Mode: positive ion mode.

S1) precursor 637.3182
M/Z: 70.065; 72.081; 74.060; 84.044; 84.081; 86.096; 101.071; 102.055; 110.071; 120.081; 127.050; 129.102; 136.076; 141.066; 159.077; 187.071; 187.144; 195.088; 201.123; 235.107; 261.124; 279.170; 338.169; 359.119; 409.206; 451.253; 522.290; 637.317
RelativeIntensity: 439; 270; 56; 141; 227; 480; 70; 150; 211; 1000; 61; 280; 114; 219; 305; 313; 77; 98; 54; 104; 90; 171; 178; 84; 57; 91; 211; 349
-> Likely formula C27H46N6O10 ([M+Na]+, ion C27H46N6NaO10+). Likely class: Polypeptides. This ion alone may not settle the call. (p = 0.89). RT = 180 s.
Peaks: m/z 637.317 C27H46N6NaO10+ (precursor); m/z 338.169 C14H25N3NaO5+; m/z 279.170 C15H23N2O3+; m/z 261.124 C14H17N2O3+; m/z 235.107 C12H15N2O3+; m/z 201.123 C9H17N2O3+; m/z 195.088 C8H11N4O2+; m/z 187.144 C9H19N2O2+; m/z 187.071 C7H11N2O4+; m/z 159.077 C6H11N2O3+; m/z 141.066 C6H9N2O2+; m/z 136.076 C8H10NO+; m/z 129.102 C6H13N2O+; m/z 127.050 C5H7N2O2+; m/z 120.081 C8H10N+; m/z 110.071 C5H8N3+; m/z 102.055 C4H8NO2+; m/z 101.071 C4H9N2O+; m/z 86.096 C5H12N+; m/z 84.081 C5H10N+; m/z 84.044 C4H6NO+; m/z 74.060 C3H8NO+; m/z 72.081 C4H10N+; m/z 70.065 C4H8N+

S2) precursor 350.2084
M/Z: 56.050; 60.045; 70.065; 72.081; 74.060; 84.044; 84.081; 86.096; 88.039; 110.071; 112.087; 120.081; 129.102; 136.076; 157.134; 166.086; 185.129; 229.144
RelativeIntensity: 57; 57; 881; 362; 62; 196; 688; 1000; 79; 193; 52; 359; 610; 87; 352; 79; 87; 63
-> Likely formula C18H27N3O4 ([M+H]+, ion C18H28N3O4+). A better scan would help confirm this. (p = 0.77). RT = 182 s.
Peaks: m/z 229.144 C12H21O4+; m/z 185.129 C9H17N2O2+; m/z 166.086 C9H12NO2+; m/z 157.134 C8H17N2O+; m/z 136.076 C8H10NO+; m/z 129.102 C6H13N2O+; m/z 120.081 C8H10N+; m/z 112.087 C5H10N3+; m/z 110.071 C5H8N3+; m/z 88.039 C3H6NO2+; m/z 86.096 C5H12N+; m/z 84.081 C5H10N+; m/z 84.044 C4H6NO+; m/z 74.060 C3H8NO+; m/z 72.081 C4H10N+; m/z 70.065 C4H8N+; m/z 60.045 C2H6NO+; m/z 56.050 C3H6N+
Possible structures for C18H27N3O4 [M+H]+ (probability): Ala-Ile-Phe, CCC(C)C(NC(=O)C(C)N)C(=O)NC(Cc1ccccc1)C(=O)O 6%; Leu-Ala-Phe, CC(C)CC(N)C(=O)NC(C)C(=O)NC(Cc1ccccc1)C(=O)O 4%; something else 90%

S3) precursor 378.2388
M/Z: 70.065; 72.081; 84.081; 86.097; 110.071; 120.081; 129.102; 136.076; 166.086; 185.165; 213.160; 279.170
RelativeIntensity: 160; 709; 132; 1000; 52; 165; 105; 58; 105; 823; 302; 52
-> [M+H]+ of C20H31N3O4; a weak lead is Leu-Val-Phe, CC(C)CC(N)C(=O)NC(C(=O)NC(Cc1ccccc1)C(=O)O)C(C)C or something close to it. Likely class: Polypeptides. (p = 0.52). RT = 189 s.
Peaks: m/z 279.170 C15H23N2O3+; m/z 213.160 C11H21N2O2+; m/z 185.165 C10H21N2O+; m/z 166.086 C9H12NO2+; m/z 136.076 C8H10NO+; m/z 129.102 C6H13N2O+; m/z 120.081 C8H10N+; m/z 110.071 C5H8N3+; m/z 86.097 C5H12N+; m/z 84.081 C5H10N+; m/z 72.081 C4H10N+; m/z 70.065 C4H8N+
Possible structures for C20H31N3O4 [M+H]+ (probability): Leu-Val-Phe, CC(C)CC(N)C(=O)NC(C(=O)NC(Cc1ccccc1)C(=O)O)C(C)C 18%; Ile-Val-Phe, CCC(C)C(N)C(=O)NC(C(=O)NC(Cc1ccccc1)C(=O)O)C(C)C 9%; Val-Ile-Phe, CCC(C)C(NC(=O)C(N)C(C)C)C(=O)NC(Cc1ccccc1)C(=O)O 3%; something else 70%

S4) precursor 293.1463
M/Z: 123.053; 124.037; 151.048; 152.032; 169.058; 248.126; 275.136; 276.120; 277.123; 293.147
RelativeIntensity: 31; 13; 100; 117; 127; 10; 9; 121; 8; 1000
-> Tentatively the lipid FA 8:1 amide of glutamine (C13H22N2O4, [M+Na]+). (p = 0.57). RT = 189 s.
Peaks: m/z 293.147 C13H22N2NaO4+ (precursor); m/z 276.120 C13H19NNaO4+; m/z 275.136 C13H20N2NaO3+; m/z 248.126 C12H19NNaO3+; m/z 169.058 C5H10N2NaO3+; m/z 152.032 C5H7NNaO3+; m/z 151.048 C5H8N2NaO2+; m/z 124.037 C4H7NNaO2+; m/z 123.053 C4H8N2NaO+

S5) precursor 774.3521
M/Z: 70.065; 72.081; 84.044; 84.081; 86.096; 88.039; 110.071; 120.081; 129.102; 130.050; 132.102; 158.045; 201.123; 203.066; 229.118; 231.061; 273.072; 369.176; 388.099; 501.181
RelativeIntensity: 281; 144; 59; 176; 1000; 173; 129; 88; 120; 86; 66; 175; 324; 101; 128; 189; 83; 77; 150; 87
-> Likely formula C32H51N7O15 ([M+H]+, ion C32H52N7O15+). A better scan would help confirm this. (p = 0.79). RT = 197 s.
Peaks: m/z 273.072 C10H13N2O7+; m/z 231.061 C8H11N2O6+; m/z 229.118 C10H17N2O4+; m/z 203.066 C7H11N2O5+; m/z 201.123 C9H17N2O3+; m/z 158.045 C6H8NO4+; m/z 132.102 C6H14NO2+; m/z 130.050 C5H8NO3+; m/z 129.102 C6H13N2O+; m/z 120.081 C8H10N+; m/z 110.071 C5H8N3+; m/z 88.039 C3H6NO2+; m/z 86.096 C5H12N+; m/z 84.081 C5H10N+; m/z 84.044 C4H6NO+; m/z 72.081 C4H10N+; m/z 70.065 C4H8N+

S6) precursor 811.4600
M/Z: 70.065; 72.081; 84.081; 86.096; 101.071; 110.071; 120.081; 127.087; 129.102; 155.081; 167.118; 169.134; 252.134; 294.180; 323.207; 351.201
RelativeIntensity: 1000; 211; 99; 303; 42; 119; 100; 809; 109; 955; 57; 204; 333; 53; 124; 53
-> Ion formula probably C37H63N8O12+. (p = 0.65). RT = 201 s.
Peaks: m/z 252.134 C12H18N3O3+; m/z 169.134 C9H17N2O+; m/z 167.118 C9H15N2O+; m/z 155.081 C7H11N2O2+; m/z 129.102 C6H13N2O+; m/z 127.087 C6H11N2O+; m/z 120.081 C8H10N+; m/z 110.071 C5H8N3+; m/z 101.071 C4H9N2O+; m/z 86.096 C5H12N+; m/z 84.081 C5H10N+; m/z 72.081 C4H10N+; m/z 70.065 C4H8N+

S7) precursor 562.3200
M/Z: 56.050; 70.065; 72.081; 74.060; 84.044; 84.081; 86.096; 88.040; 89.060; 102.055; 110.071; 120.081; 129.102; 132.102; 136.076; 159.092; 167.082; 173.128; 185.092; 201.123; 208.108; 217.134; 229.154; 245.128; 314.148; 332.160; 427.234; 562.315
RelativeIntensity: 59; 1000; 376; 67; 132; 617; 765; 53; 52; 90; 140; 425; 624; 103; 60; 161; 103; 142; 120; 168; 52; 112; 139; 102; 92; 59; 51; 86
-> Small ions: 173.128 C8H17N2O2+, 167.082 C8H11N2O2+, 159.092 C10H11N2+, 136.076 C8H10NO+, 132.102 C6H14NO2+, 129.102 C6H13N2O+, 120.081 C8H10N+, 110.071 C5H8N3+, 102.055 C4H8NO2+, 89.060 C4H9O2+, 88.040 C3H6NO2+, 86.096 C5H12N+, 84.081 C5H10N+, 84.044 C4H6NO+, 74.060 C3H8NO+, 72.081 C4H10N+, 70.065 C4H8N+, 56.050 C3H6N+. Possible markers: 159.092 (tryptophan immonium), 120.081 (phenylalanine immonium), 86.096 (leucine or isoleucine immonium). RT = 202 s

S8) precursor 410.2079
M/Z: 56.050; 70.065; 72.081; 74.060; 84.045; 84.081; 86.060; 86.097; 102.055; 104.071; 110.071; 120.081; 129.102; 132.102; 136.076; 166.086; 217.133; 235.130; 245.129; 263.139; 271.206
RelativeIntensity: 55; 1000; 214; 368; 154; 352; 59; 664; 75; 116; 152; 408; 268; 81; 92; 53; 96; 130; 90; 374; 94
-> Tentative formulas, best first: C23H28N3O4+ (score 0.25, explains 93%). Small ions: 136.076 C8H10NO+, 132.102 C6H14NO2+, 129.102 C6H13N2O+, 120.081 C8H10N+, 110.071 C5H8N3+, 104.071 C4H10NO2+, 102.055 C4H8NO2+, 86.097 C5H12N+, 86.060 C4H8NO+, 84.081 C5H10N+, 84.045 C4H6NO+, 74.060 C3H8NO+, 72.081 C4H10N+, 70.065 C4H8N+, 56.050 C3H6N+. Possible markers: 120.081 (phenylalanine immonium), 110.071 (histidine immonium), 86.097 (leucine or isoleucine immonium). RT = 208 s

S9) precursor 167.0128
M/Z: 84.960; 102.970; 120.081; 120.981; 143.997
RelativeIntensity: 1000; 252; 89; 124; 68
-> Reads as inorganic or metal-containing ion. (p = 0.80). RT = 209 s

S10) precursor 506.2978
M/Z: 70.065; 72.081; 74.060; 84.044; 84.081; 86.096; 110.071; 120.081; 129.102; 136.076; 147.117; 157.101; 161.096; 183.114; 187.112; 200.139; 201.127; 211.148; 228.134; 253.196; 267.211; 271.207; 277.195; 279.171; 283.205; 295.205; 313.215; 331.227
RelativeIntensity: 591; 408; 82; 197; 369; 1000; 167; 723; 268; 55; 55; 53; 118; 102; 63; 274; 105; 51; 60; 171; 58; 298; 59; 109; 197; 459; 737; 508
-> Likely formula C25H39N5O6 ([M+H]+, ion C25H40N5O6+). A better scan would help confirm this. (p = 0.89). RT = 214 s.
Peaks: m/z 331.227 C21H31O3+; m/z 313.215 C21H29O2+; m/z 295.205 C21H27O+; m/z 283.205 C20H27O+; m/z 279.171 C15H23N2O3+; m/z 277.195 C21H25+; m/z 267.211 C20H27+; m/z 253.196 C19H25+; m/z 228.134 C10H18N3O3+; m/z 211.148 C16H19+; m/z 201.127 C14H17O+; m/z 200.139 C9H18N3O2+; m/z 187.112 C13H15O+; m/z 161.096 C11H13O+; m/z 157.101 C12H13+; m/z 147.117 C11H15+; m/z 136.076 C8H10NO+; m/z 129.102 C6H13N2O+; m/z 120.081 C8H10N+; m/z 110.071 C5H8N3+; m/z 86.096 C5H12N+; m/z 84.081 C5H10N+; m/z 84.044 C4H6NO+; m/z 74.060 C3H8NO+; m/z 72.081 C4H10N+; m/z 70.065 C4H8N+

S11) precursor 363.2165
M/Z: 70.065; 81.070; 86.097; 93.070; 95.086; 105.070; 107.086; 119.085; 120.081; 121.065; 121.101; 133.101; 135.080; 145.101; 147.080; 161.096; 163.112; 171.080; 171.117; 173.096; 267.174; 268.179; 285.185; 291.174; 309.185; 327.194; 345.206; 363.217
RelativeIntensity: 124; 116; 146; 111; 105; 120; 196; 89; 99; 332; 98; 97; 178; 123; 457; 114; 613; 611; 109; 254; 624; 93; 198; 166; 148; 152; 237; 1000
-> Losses from the precursor: H2O to 345.206, 3 H2O to 309.185. Small ions: 171.117 C13H15+, 163.112 C11H15O+, 145.101 C11H13+, 135.080 C9H11O+, 133.101 C10H13+, 121.101 C9H13+, 121.065 C8H9O+, 120.081 C8H10N+, 119.085 C9H11+, 107.086 C8H11+, 105.070 C8H9+, 95.086 C7H11+, 93.070 C7H9+, 86.097 C5H12N+, 81.070 C6H9+, 70.065 C4H8N+. Possible markers: 120.081 (phenylalanine immonium), 86.097 (leucine or isoleucine immonium), 70.065 (proline immonium). RT = 215 s

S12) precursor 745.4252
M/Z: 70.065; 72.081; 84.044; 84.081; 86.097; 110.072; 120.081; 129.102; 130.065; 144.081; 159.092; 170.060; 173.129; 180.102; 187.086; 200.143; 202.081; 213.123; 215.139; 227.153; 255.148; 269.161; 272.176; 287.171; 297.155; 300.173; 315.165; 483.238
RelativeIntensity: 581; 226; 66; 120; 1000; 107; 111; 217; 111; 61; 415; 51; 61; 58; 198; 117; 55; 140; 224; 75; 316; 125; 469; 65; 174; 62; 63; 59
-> Ion formula probably C36H57N8O9+. (p = 0.53). RT = 224 s.
Peaks: m/z 483.238 C28H35O7+; m/z 315.165 C12H27O9+; m/z 287.171 C12H23N4O4+; m/z 272.176 C16H22N3O+; m/z 269.161 C12H21N4O3+; m/z 215.139 C10H19N2O3+; m/z 213.123 C10H17N2O3+; m/z 202.081 C7H12N3O4+; m/z 200.143 C14H18N+; m/z 187.086 C11H11N2O+; m/z 180.102 C10H14NO2+; m/z 173.129 C8H17N2O2+; m/z 170.060 C11H8NO+; m/z 159.092 C10H11N2+; m/z 144.081 C10H10N+; m/z 130.065 C9H8N+; m/z 129.102 C6H13N2O+; m/z 120.081 C8H10N+; m/z 110.072 C5H8N3+; m/z 86.097 C5H12N+; m/z 84.081 C5H10N+; m/z 84.044 C4H6NO+; m/z 72.081 C4H10N+; m/z 70.065 C4H8N+

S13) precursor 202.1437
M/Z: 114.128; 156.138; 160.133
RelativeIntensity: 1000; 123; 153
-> Likely N-Acetylaminooctanoic acid, CCCCCCC(NC(C)=O)C(=O)O (C10H19NO3, [M+H]+). Likely class: Carboxylic acids and derivatives. (p = 0.73). RT = 228 s.
Peaks: m/z 160.133 C8H18NO2+; m/z 156.138 C9H18NO+; m/z 114.128 C7H16N+
Possible structures for C10H19NO3 [M+H]+ (probability): N-Acetylaminooctanoic acid, CCCCCCC(NC(C)=O)C(=O)O 73%; something else 27%

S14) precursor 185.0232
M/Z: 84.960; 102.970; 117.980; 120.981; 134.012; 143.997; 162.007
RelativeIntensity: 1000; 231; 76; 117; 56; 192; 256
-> Probably not a sample metabolite as such: calcium adduct ion, CaC5H9N2O3+. (p = 0.93). RT = 234 s

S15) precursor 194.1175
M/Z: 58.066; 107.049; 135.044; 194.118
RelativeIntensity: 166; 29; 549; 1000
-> [M]+ of C11H16NO2; best candidate, uncertain: (4-carboxyphenyl)methyl-trimethylazanium, C[N+](C)(C)Cc1ccc(C(=O)O)cc1. (p = 0.58). RT = 235 s.
Peaks: m/z 194.118 C11H16NO2+ (precursor); m/z 135.044 C8H7O2+; m/z 107.049 C7H7O+; m/z 58.066 C3H8N+
Possible structures for C11H16NO2 [M]+ (probability): (4-carboxyphenyl)methyl-trimethylazanium, C[N+](C)(C)Cc1ccc(C(=O)O)cc1 58%; (3-carboxyphenyl)methyl-trimethylazanium, C[N+](C)(C)Cc1cccc(C(=O)O)c1 6%; something else 36%

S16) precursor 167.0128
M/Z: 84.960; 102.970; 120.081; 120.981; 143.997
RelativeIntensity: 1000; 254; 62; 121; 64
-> Reads as inorganic or metal-containing ion. (p = 0.80). RT = 239 s

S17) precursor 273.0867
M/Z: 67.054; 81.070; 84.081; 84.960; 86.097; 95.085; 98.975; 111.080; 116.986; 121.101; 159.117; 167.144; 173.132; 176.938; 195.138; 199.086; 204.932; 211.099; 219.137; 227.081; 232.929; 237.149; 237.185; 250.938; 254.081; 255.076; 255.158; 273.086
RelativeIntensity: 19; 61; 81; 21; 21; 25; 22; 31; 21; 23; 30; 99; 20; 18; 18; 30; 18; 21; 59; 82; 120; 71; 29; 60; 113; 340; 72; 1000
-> Likely formula C14H12N2O4 ([M+H]+, ion C14H13N2O4+). RT = 239 s

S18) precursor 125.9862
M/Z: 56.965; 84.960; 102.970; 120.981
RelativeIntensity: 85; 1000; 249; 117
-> Probably not a sample metabolite as such: calcium adduct ion, CaC3H4NO2+. (p = 0.65). RT = 247 s

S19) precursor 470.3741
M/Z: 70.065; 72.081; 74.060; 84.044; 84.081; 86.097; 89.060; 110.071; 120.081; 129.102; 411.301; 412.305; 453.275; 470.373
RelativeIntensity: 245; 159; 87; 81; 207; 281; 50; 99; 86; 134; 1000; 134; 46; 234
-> Tentative formulas, best first: C29H48N3O2+ (score 0.44, explains 86%). Losses from the precursor: C3H9N to 411.301. Small ions: 129.102 C6H13N2O+, 120.081 C8H10N+, 110.071 C5H8N3+, 86.097 C5H12N+, 84.081 C5H10N+, 84.044 C4H6NO+, 74.060 C3H8NO+, 72.081 C4H10N+, 70.065 C4H8N+. Possible markers: 86.097 (leucine or isoleucine immonium), 84.081 (lysine or pipecolate immonium), 70.065 (proline immonium). RT = 249 s

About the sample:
Organism or sample type: Homo sapiens
Mass spectrometer: Q Exactive
Study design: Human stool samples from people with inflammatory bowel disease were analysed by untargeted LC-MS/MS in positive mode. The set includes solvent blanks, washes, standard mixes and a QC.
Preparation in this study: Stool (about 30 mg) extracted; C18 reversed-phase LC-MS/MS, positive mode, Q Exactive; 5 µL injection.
Run details: method: C18 reversed-phase, positive mode, Q Exactive; clinical group: inflammatory bowel disease; material: feces
Title: SEED - Hyperbaric
Tags: stool
